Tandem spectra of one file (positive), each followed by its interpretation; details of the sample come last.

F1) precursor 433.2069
83.0497:644[C5H7O+]  101.0599:225  111.0443:1592[C6H7O2+]  113.0600:236  127.0754:543[C7H11O2+]  129.0547:412[C6H9O3+]  155.0702:10000  156.0735:1094  173.0808:2113[C8H13O4+]  174.0839:239  199.0967:220  217.1068:1608[C10H17O5+]  261.1327:210  389.1803:959[C18H29O9+]  433.2068:3267[C20H33O10+ precursor]
Annotation?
[M+H]+ of C20H32O10; best candidate, uncertain: 1,4,7,14,17,20-hexaoxacyclohexacosane-8,13,21,26-tetrone, O=C1CCCCC(=O)OCCOCCOC(=O)CCCCC(=O)OCCOCCO1. Estimated probability 0.67. RT 108 s.
Chance of each structure for C20H32O10 [M+H]+: 1,4,7,14,17,20-hexaoxacyclohexacosane-8,13,21,26-tetrone, O=C1CCCCC(=O)OCCOCCOC(=O)CCCCC(=O)OCCOCCO1 (67%); something else (33%)

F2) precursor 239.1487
84.9612:493  87.0453:258  89.0602:10000[C4H9O2+ (piece *CCOCCO)]  90.0646:684  107.0713:254  114.0925:475  125.0169:1738  133.0860:4175  149.0729:775  193.0998:275  193.9494:262  194.9436:2188  195.1254:582  217.9592:1431  239.1521:826[C10H23O6+ precursor]
What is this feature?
Likely pentaethylene glycol, OCCOCCOCCOCCOCCO (C10H22O6, [M+H]+). Estimated probability 0.76. RT 107 s.
Chance of each structure for C10H22O6 [M+H]+: pentaethylene glycol, OCCOCCOCCOCCOCCO (76%); something else (24%)

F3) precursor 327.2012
87.0446:267  89.0602:10000[C4H9O2+ (piece *CCOCCO)]  90.0635:493  107.0706:258  133.0860:6030  134.0892:496  167.0818:206  177.1120:1146[C8H17O4+ (piece *CCOCCOCCOCCO)]  327.2009:894[C14H31O8+ precursor]
Best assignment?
Likely heptaethylene glycol, OCCOCCOCCOCCOCCOCCOCCO (C14H30O8, [M+H]+). Class: Organooxygen compounds. Estimated probability 0.72. RT 107 s.
Chance of each structure for C14H30O8 [M+H]+: heptaethylene glycol, OCCOCCOCCOCCOCCOCCOCCO (72%); something else (28%)

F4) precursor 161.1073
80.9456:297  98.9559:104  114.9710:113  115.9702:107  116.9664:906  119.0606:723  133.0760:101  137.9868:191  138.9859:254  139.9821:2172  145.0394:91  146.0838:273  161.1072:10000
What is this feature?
Ion formula probably C10H13N2+. This spectrum alone may not be enough to confirm it. RT 109 s.

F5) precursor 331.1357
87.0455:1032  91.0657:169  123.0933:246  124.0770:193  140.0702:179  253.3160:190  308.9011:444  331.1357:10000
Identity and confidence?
Composition C13H24NaO8+; not identified further. This ion alone may not settle the call. RT 105 s.

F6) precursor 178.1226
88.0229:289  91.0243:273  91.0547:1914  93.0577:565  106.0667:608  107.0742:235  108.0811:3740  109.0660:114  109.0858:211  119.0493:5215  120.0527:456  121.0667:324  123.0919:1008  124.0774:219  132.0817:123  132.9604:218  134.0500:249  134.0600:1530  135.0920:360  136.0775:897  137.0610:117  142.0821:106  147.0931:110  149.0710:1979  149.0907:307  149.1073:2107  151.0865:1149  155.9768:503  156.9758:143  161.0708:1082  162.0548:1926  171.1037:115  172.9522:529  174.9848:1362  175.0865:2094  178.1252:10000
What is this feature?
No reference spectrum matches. Formula: undetermined. Losses from the precursor: C3H9N to 119.0493. Fragments with one fitting formula: 149.1073 C9H13N2+, 135.0920 C8H11N2+, 123.0919 C7H11N2+, 108.0811 C7H10N+, 91.0547 C7H7+. Often a marker: 91.0547 (benzyl or tropylium); isomers are possible. RT 109 s.

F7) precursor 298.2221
87.0445:350  89.0602:3843[C4H9O2+]  103.0393:699[C4H7O3+]  103.0757:5693[C5H11O2+]  104.0790:360  109.0761:540  117.0548:287  123.0919:468  131.0337:241  133.0859:3140  134.0891:285  147.1015:2583[C7H15O3+]  148.1051:224  149.0709:380  165.1123:327  177.1121:899  209.1378:326  253.1643:10000[C11H25O6+]  254.1676:1544  298.2220:2321[C13H32NO6+ precursor]
What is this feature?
Ion formula probably C13H32NO6+. Estimated probability 0.57. RT 106 s.

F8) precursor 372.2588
76.8710:228  87.0453:852  89.0602:10000[C4H9O2+]  90.0643:319  103.0406:1050  103.0765:257  133.0859:9175  134.0905:488  140.0681:3394  173.0828:344  177.1123:2407[C8H17O4+]  221.1411:315  239.1507:428  252.0806:247  283.1776:758  327.2009:7427[C14H31O8+]  328.2112:1053
Annotation?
C16H38NO8+; most likely C16H34O8 as [M+NH4]+. No structure assigned. This scan alone may not settle the call. Estimated probability 0.89. RT 108 s.
Chance of each structure for C16H34O8 [M+NH4]+: CCOCCOCCOCCOCCOCCOCCOCCO (16%); something else (84%)

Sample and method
Source: Homo sapiens
MS platform: Q Exactive
Study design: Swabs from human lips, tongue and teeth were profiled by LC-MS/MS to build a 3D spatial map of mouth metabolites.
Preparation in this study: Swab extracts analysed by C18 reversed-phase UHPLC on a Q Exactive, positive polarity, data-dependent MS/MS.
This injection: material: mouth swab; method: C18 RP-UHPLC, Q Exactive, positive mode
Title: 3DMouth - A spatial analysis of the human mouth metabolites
